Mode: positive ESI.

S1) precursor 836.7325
89.0594|48
95.0852|17 = C7H11+
109.1009|11 = C8H13+
117.0907|13 = C6H13O2+
133.0856|34
177.1116|23
186.0579|14
521.4549|23 = C33H61O4+
523.4711|32 = C33H63O4+
537.4498|19 = C33H61O5+
549.4873|17 = C35H65O4+
551.5027|11 = C35H67O4+
563.4663|100 = C35H63O5+
591.4977|39 = C37H67O5+
Best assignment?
Best ion formula, uncertain: C51H98NO7+. The spectrum may be mixed. Retention time: 10.5 min. Collision energy 35.

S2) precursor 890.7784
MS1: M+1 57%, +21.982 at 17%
93.0696|13 = C7H9+
95.0852|20 = C7H11+
121.1009|14 = C9H13+
135.1165|13 = C10H15+
243.2104|22 = C18H27+
261.2210|59 = C18H29O+
317.2473|12 = C21H33O2+
573.4873|100 = C37H65O4+
575.5029|34 = C37H67O4+
577.5184|64 = C37H69O4+
599.5031|82
601.5188|22 = C39H69O4+
837.7308|17 = C55H97O5+ (loss of 2 H2O + NH3)
855.7425|77 = C55H99O6+ (loss of H2O + NH3)
Which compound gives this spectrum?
Likely formula C55H100O7 ([M+NH4]+, ion C55H104NO7+). Class: Glycerolipids. Retention time: 10.5 min. Collision energy 35.

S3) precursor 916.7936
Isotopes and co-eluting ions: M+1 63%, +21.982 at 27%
95.0852|27 = C7H11+
121.1009|19 = C9H13+
243.2103|24 = C18H27+
261.2209|89 = C18H29O+
339.2891|17 = C21H39O3+
573.4871|90 = C37H65O4+
575.5030|26 = C37H67O4+
577.5185|79 = C37H69O4+
599.5027|100 = C39H67O4+
600.5065|41
601.5124|59
603.5304|17
855.7422|42 = C55H99O6+ (loss of C2H7NO)
883.7651|65
What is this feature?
Best ion formula, uncertain: C57H106NO7+. Retention time: 10.4 min. Collision energy 35.

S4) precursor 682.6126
81.0696|6 = C6H9+
87.0438|6 = C4H7O2+
89.0594|32
95.0851|7 = C7H11+
109.1008|7 = C8H13+
133.0855|21
135.1164|8 = C10H15+
147.1164|10 = C11H15+
161.1320|11 = C12H17+
175.1474|5 = C13H19+
177.1117|7
367.3362|10 = C27H43+
369.3518|100 = C27H45+
664.6589|12
Annotation?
Probably CE 18:2;O, C45H76O3, as [M+NH4]+. The spectrum may be mixed. Retention time: 10.5 min. Collision energy 35.

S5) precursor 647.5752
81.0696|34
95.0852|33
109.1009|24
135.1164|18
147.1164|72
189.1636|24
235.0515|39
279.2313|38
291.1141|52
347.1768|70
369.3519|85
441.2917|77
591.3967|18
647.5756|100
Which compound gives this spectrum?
By mass alone: 147.1164 C11H15+, 135.1164 C10H15+, 109.1009 C8H13+, 95.0852 C7H11+, 81.0696 C6H9+. Formula: undetermined. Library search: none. The spectrum may be mixed. Retention time: 10.4 min. Collision energy 35.

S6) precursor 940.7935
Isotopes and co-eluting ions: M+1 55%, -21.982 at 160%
95.0852|27 = C7H11+
131.0852|22 = C10H11+
277.2159|25 = C18H29O2+
313.2522|18 = C22H33O+
575.5026|39 = C37H67O4+
601.5182|46 = C39H69O4+
603.5316|27 = C39H71O4+
613.4816|47 = C39H65O5+
615.4974|27 = C39H67O5+
623.5021|45 = C41H67O4+
625.5177|23 = C41H69O4+
649.5183|18
852.6660|21
905.7564|100 = C59H101O6+ (loss of H2O + NH3)
Annotation?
Likely formula C59H102O7 ([M+NH4]+, ion C59H106NO7+). A better scan would help confirm this. Retention time: 10.4 min. Collision energy 35.

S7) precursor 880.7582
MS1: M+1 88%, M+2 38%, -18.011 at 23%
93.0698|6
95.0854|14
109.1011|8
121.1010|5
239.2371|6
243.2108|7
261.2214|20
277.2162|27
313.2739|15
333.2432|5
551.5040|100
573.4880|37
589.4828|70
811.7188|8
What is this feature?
Best ion formula, uncertain: C53H102NO8+. Retention time: 10.5 min. Collision energy 35.

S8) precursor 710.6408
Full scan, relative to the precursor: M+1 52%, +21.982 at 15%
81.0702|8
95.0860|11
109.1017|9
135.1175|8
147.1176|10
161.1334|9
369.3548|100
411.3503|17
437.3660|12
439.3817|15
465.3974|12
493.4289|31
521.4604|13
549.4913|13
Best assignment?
Best ion formula, uncertain: C47H84NO3+. A better scan would help confirm this. Retention time: 10.5 min. Collision energy 35.

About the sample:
Organism or sample type: Homo sapiens
MS platform: Obitrap ID-X Tribrid
Method: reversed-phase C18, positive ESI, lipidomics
Material: tibial bone
Time: 2-10 days (fresh, pre-placement)
Decomposition stage: Fresh
Clinical group: deceased body donor
Data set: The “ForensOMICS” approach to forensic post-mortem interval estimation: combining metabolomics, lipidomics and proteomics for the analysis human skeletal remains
